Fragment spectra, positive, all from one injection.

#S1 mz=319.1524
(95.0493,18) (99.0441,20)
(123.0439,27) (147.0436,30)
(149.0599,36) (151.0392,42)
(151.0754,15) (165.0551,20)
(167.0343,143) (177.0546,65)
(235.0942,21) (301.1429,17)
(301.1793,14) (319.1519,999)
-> C16H24NaO5+; most likely C16H24O5 as [M+Na]+. No structure assigned. RT = 179 s.
Annotated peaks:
95.0493: C6H7O+
99.0441: C5H7O2+
123.0439: C7H7O2+
147.0436: C9H7O2+
149.0599: C9H9O2+
151.0392: C8H7O3+
151.0754: C9H11O2+
165.0551: C9H9O3+
167.0343: C8H7O4+
177.0546: C10H9O3+
235.0942: C11H16NaO4+ (C5H8O lost)
301.1429: C16H22NaO4+ (H2O lost)
319.1519: C16H24NaO5+ (precursor)

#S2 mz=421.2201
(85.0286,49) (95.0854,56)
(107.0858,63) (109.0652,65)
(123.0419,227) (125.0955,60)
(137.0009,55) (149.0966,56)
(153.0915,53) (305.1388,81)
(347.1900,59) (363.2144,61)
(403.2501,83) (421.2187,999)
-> Ion formula probably C21H34NaO7+. RT = 209 s.
Annotated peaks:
85.0286: C4H5O2+
95.0854: C7H11+
107.0858: C8H11+
109.0652: C7H9O+
123.0419: C5H8NaO2+
125.0955: C8H13O+
149.0966: C10H13O+
153.0915: C9H13O2+
363.2144: C19H32NaO5+ (C2H2O2 lost)
421.2187: C21H34NaO7+ (precursor)

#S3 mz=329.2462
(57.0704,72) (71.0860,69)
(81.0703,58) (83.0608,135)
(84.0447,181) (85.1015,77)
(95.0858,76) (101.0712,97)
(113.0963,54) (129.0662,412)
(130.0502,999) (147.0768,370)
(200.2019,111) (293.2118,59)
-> Small ions: 129.0662 C5H9N2O2+, 113.0963 C7H13O+, 101.0712 C4H9N2O+, 95.0858 C7H11+, 85.1015 C6H13+, 84.0447 C4H6NO+, 83.0608 C4H7N2+, 81.0703 C6H9+, 71.0860 C5H11+, 57.0704 C4H9+. Possible markers: 84.0447 (glutamate or glutamine fragment). Formula: undetermined. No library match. RT = 272 s

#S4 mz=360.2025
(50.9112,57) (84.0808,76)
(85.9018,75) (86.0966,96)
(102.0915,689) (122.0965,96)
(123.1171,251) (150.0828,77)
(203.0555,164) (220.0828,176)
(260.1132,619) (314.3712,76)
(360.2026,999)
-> Ion formula probably C17H30NO7+. The call may need more than this one scan. RT = 43 s.
Annotated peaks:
84.0808: C5H10N+
86.0966: C5H12N+
102.0915: C5H12NO+
122.0965: C8H12N+
123.1171: C9H15+
203.0555: C8H11O6+
220.0828: C8H14NO6+
260.1132: C11H18NO6+
360.2026: C17H30NO7+ (precursor)

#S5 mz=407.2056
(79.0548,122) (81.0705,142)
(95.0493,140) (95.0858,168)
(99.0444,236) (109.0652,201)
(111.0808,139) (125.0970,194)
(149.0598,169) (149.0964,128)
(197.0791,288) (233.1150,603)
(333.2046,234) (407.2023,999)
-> Losses from the precursor: C2H2O3 to 333.2046. Small ions: 149.0964 C10H13O+, 111.0808 C7H11O+, 109.0652 C7H9O+, 99.0444 C5H7O2+, 95.0858 C7H11+, 95.0493 C6H7O+, 81.0705 C6H9+, 79.0548 C6H7+. Ranked ion formulas (unconfirmed): C20H32NaO7+ (score 0.09, explains 95%). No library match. RT = 239 s

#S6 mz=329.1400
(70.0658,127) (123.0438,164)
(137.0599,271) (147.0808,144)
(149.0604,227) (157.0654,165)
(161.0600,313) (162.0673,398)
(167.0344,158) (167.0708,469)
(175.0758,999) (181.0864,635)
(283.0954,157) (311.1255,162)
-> Small ions: 70.0658 C4H8N+. Formula: undetermined. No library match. RT = 144 s

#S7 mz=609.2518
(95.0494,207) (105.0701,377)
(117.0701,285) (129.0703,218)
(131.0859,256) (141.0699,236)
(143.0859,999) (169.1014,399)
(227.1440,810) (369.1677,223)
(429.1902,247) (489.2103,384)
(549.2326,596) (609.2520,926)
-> C28H42NaO13+; most likely C28H42O13 as [M+Na]+. No structure assigned. RT = 256 s.
Annotated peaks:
95.0494: C6H7O+
105.0701: C8H9+
117.0701: C9H9+
129.0703: C10H9+
131.0859: C10H11+
141.0699: C11H9+
143.0859: C11H11+
169.1014: C13H13+
227.1440: C16H19O+
369.1677: C20H26NaO5+
429.1902: C22H30NaO7+
489.2103: C24H34NaO9+
549.2326: C26H38NaO11+ (C2H4O2 lost)
609.2520: C28H42NaO13+ (precursor)

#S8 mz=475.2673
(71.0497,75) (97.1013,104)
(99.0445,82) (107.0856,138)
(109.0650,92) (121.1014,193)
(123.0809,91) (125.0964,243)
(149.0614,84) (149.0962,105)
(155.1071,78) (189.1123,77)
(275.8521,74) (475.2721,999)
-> Small ions: 155.1071 C9H15O2+, 149.0962 C10H13O+, 125.0964 C8H13O+, 123.0809 C8H11O+, 121.1014 C9H13+, 109.0650 C7H9O+, 107.0856 C8H11+, 99.0445 C5H7O2+, 97.1013 C7H13+, 71.0497 C4H7O+. Formula: undetermined. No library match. RT = 220 s

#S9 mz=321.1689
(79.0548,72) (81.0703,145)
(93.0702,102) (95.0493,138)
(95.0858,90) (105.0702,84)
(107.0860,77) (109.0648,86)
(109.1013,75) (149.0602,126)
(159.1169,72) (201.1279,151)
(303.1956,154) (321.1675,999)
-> Losses from the precursor: C6H10O5 to 159.1169. Small ions: 159.1169 C12H15+, 109.1013 C8H13+, 109.0648 C7H9O+, 107.0860 C8H11+, 105.0702 C8H9+, 95.0858 C7H11+, 95.0493 C6H7O+, 93.0702 C7H9+, 81.0703 C6H9+, 79.0548 C6H7+. Formula: undetermined. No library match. RT = 247 s

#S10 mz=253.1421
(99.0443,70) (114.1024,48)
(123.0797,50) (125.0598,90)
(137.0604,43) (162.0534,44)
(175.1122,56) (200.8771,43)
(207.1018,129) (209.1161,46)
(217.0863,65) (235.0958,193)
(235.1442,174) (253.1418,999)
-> Small ions: 125.0598 C7H9O2+, 114.1024 C5H12N3+, 99.0443 C5H7O2+. Formula: undetermined. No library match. RT = 133 s

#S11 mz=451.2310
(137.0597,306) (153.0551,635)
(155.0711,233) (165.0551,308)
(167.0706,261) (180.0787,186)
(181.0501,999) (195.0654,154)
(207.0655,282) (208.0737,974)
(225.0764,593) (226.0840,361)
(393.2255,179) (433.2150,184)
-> Ion formula probably C22H36NaO8+. This scan alone may not settle the call. RT = 179 s.
Annotated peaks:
137.0597: C8H9O2+
153.0551: C8H9O3+
155.0711: C8H11O3+
165.0551: C9H9O3+
167.0706: C9H11O3+
180.0787: C10H12O3+•
181.0501: C9H9O4+
195.0654: C10H11O4+
207.0655: C11H11O4+
208.0737: C11H12O4+•
225.0764: C11H13O5+
226.0840: C11H14O5+•
393.2255: C20H34NaO6+ (C2H2O2 lost)

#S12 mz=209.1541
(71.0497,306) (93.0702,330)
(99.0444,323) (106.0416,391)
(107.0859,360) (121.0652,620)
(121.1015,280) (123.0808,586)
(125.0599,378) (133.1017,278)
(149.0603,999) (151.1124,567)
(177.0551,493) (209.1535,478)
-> Composition C13H21O2+; not identified further. Possibly formed in the source. RT = 233 s.
Annotated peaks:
71.0497: C4H7O+
93.0702: C7H9+
99.0444: C5H7O2+
106.0416: C7H6O+•
107.0859: C8H11+
121.0652: C8H9O+ (C5H12O lost)
121.1015: C9H13+ (C4H8O2 lost)
123.0808: C8H11O+ (C5H10O lost)
125.0599: C7H9O2+ (C6H12 lost)
133.1017: C10H13+ (C3H8O2 lost)
151.1124: C10H15O+ (C3H6O lost)
209.1535: C13H21O2+ (precursor)

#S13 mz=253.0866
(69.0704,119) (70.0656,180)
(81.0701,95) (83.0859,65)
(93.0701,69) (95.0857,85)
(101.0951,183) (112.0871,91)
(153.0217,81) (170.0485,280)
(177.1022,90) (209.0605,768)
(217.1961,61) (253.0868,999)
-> Small ions: 112.0871 C5H10N3+, 95.0857 C7H11+, 83.0859 C6H11+, 81.0701 C6H9+, 70.0656 C4H8N+, 69.0704 C5H9+. Possible markers: 70.0656 (proline immonium). Formula: undetermined. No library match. RT = 242 s

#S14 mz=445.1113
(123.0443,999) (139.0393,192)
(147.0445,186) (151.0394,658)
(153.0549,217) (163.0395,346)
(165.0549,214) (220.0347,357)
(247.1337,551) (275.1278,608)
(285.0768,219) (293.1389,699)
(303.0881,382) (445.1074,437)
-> C20H22NaO10+; most likely C20H22O10 as [M+Na]+. No structure assigned. RT = 182 s.
Annotated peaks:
123.0443: C7H7O2+
139.0393: C7H7O3+
147.0445: C9H7O2+
151.0394: C8H7O3+
153.0549: C8H9O3+
163.0395: C9H7O3+
165.0549: C9H9O3+
220.0347: C9H9NaO5+•
247.1337: C15H19O3+
275.1278: C16H19O4+
285.0768: C16H13O5+
293.1389: C16H21O5+
303.0881: C16H15O6+
445.1074: C20H22NaO10+ (precursor)

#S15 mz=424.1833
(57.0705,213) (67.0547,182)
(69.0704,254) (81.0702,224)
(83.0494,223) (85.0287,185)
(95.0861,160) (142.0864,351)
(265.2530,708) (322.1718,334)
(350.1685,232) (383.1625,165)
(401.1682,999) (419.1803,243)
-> Small ions: 142.0864 C7H12NO2+, 95.0861 C7H11+, 85.0287 C4H5O2+, 83.0494 C5H7O+, 81.0702 C6H9+, 69.0704 C5H9+, 67.0547 C5H7+, 57.0705 C4H9+. Formula: undetermined. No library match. RT = 321 s

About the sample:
Sample origin: Homo sapiens
Mass spectrometer: Q Exactive
This injection: treatment: bacteriophage therapy with antibiotics; material: skin swab; extract: ethanol-water (1:1); clinical group: Staphylococcus aureus device infection; time: day 8; method: C18 reverse phase, positive ESI, Q Exactive
Title: Bacteriophage
Keywords: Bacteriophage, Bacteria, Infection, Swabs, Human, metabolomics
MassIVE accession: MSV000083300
